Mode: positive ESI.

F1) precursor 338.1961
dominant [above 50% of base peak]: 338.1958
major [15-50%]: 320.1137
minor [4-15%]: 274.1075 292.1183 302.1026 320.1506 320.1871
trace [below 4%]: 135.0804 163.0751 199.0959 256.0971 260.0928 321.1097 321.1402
The ion is C18H28NO5+. This ion alone may not settle the call. RT 2.8 min.

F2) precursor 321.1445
dominant [above 50% of base peak]: 321.1451 [C16H21N2O5+ (precursor)]
major [15-50%]: 303.1331 [C16H19N2O4+]
minor [4-15%]: 289.1181 [C15H17N2O4+] 303.0963 303.1694 304.1217
trace [below 4%]: 83.0494 [C5H7O+] 87.0441 [C4H7O2+] 99.0439 [C5H7O2+] 259.1444 [C15H19N2O2+] 275.0996 275.1361 277.1544 [C15H21N2O3+] 285.1227 [C16H17N2O3+]
C16H21N2O5+; most likely C16H20N2O5 as [M+H]+. No structure assigned. Confidence 0.75. RT 2.7 min.

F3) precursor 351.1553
dominant [above 50% of base peak]: 351.1559 [C17H23N2O6+ (precursor)]
major [15-50%]: 333.1443 [C17H21N2O5+]
minor [4-15%]: 298.0908 305.1122 [C15H17N2O5+] 305.1476 315.1302 319.1289 [C16H19N2O5+] 333.1064 334.1279 [C17H20NO6+]
trace [below 4%]: 95.0490 [C6H7O+] 111.0440 [C6H7O2+] 291.1323 307.1655 [C16H23N2O4+] 333.1825
Best ion formula, uncertain: C17H23N2O6+. Confidence 0.85. RT 2.8 min.

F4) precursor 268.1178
dominant [above 50% of base peak]: 250.1071 [C13H16NO4+] 250.1798 268.1176 [C13H18NO5+ (precursor)]
major [15-50%]: 204.1017 [C12H14NO2+] 222.1486 250.0708
minor [4-15%]: 136.1120 [C9H14N+] 190.0856 [C11H12NO2+] 206.1537 208.0963 [C11H14NO3+] 208.1325 222.1119 [C12H16NO3+] 224.1640 232.0967 [C13H14NO3+]
C13H18NO5+; most likely C13H17NO5 as [M+H]+. No structure assigned. Confidence 0.86. RT 2.8 min.

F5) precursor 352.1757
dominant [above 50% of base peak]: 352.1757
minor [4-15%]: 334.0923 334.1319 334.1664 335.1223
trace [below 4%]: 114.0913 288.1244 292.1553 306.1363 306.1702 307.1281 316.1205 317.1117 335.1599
Best ion formula, uncertain: C18H26NO6+. The call may need more than this one scan. RT 2.7 min.

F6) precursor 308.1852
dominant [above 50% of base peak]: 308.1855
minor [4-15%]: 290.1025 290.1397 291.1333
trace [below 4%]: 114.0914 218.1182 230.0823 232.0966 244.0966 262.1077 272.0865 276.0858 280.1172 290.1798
By mass alone: 114.0914 C6H12NO+. Formula: undetermined. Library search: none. RT 2.7 min.

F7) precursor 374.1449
dominant [above 50% of base peak]: 313.1389
major [15-50%]: 100.0757 102.0549 112.0756 114.0913 174.0762 [C7H12NO4+] 184.0969 [C9H14NO3+] 267.1336 293.1013 [C15H17O6+] 321.0967 [C16H17O7+] 339.1078 [C16H19O8+] 357.1176 [C16H21O9+]
minor [4-15%]: 155.1180 275.0910 [C15H15O5+]
The ion is C16H24NO9+. Confidence 0.99. RT 2.7 min.

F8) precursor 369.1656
dominant [above 50% of base peak]: 369.1662 [C17H25N2O7+ (precursor)]
major [15-50%]: 295.1283 [C14H19N2O5+] 307.1649 [C16H23N2O4+] 333.1433 [C17H21N2O5+] 351.1158 351.1551 [C17H23N2O6+]
minor [4-15%]: 164.0707 [C9H10NO2+] 196.0969 [C10H14NO3+] 223.1086 [C11H15N2O3+] 305.1046 323.1187 333.1034 337.1405 [C16H21N2O6+] 352.1406 [C17H22NO7+]
Best ion formula, uncertain: C17H25N2O7+. Confidence 0.72. RT 2.8 min.

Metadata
Source given for the study: environmental samples
Instrument: Q Exactive
This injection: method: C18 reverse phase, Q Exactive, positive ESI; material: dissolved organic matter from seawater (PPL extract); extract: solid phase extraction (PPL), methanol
Data set: Lab ETNP 2017 and 2018
Accession: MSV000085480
